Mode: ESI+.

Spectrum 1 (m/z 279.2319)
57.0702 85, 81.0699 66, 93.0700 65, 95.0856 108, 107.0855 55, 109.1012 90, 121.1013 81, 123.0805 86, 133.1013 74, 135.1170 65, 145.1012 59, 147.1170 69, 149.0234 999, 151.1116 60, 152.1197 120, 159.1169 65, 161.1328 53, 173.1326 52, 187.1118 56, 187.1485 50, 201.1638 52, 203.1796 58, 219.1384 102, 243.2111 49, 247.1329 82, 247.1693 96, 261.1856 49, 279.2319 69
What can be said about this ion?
Ion formula C18H31O2+; adduct and structure open. Some main peaks are unassigned, so the spectrum may be mixed. Retention 1200 s.

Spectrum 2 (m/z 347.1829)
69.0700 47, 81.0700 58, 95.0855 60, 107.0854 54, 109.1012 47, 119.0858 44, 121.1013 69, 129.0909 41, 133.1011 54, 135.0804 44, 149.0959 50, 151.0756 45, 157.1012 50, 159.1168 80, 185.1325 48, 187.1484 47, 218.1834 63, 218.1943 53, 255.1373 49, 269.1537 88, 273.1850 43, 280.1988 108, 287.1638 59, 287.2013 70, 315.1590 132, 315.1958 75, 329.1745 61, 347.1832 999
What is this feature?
Likely formula C18H28O5 ([M+Na]+, ion C18H28NaO5+). Another ion of the same compound would help confirm this. (p = 0.91). Retention 1206 s.
Assigned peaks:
- 69.0700 C5H9+
- 81.0700 C6H9+
- 95.0855 C7H11+
- 107.0854 C8H11+
- 109.1012 C8H13+
- 119.0858 C9H11+
- 121.1013 C9H13+
- 129.0909 C7H13O2+
- 133.1011 C10H13+
- 135.0804 C9H11O+
- 149.0959 C10H13O+
- 151.0756 C9H11O2+
- 157.1012 C12H13+
- 159.1168 C12H15+
- 185.1325 C14H17+
- 187.1484 C14H19+
- 255.1373 C17H19O2+
- 269.1537 C18H21O2+
- 273.1850 C18H25O2+
- 287.1638 C18H23O3+
- 347.1832 C18H28NaO5+ precursor

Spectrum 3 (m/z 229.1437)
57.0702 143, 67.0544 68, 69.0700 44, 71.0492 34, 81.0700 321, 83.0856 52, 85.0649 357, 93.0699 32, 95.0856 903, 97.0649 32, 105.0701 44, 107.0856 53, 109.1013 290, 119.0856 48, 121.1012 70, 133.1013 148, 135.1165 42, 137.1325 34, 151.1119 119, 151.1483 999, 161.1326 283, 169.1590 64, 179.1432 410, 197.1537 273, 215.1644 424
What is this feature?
Likely formula C12H20O4 ([M+H]+, ion C12H21O4+). (p = 0.86). Retention 1205 s.
Assigned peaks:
- 57.0702 C4H9+
- 67.0544 C5H7+
- 69.0700 C5H9+
- 81.0700 C6H9+
- 83.0856 C6H11+
- 85.0649 C5H9O+
- 95.0856 C7H11+
- 105.0701 C8H9+
- 107.0856 C8H11+
- 109.1013 C8H13+
- 119.0856 C9H11+
- 121.1012 C9H13+
- 133.1013 C10H13+
- 135.1165 C10H15+
- 151.1119 C10H15O+
- 151.1483 C11H19+

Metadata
Source given for the study: environmental samples
Preparation in this study: PPL solid-phase extraction of DOM; reversed-phase LC-MS/MS, mostly positive mode, on Orbitrap instruments (Q Exactive, Q Exactive HF, LTQ Orbitrap Elite, ID-X).
Extract: PPL solid-phase extraction
Material: algae extract 45% in marine DOM
Method: laboratory 24
Project: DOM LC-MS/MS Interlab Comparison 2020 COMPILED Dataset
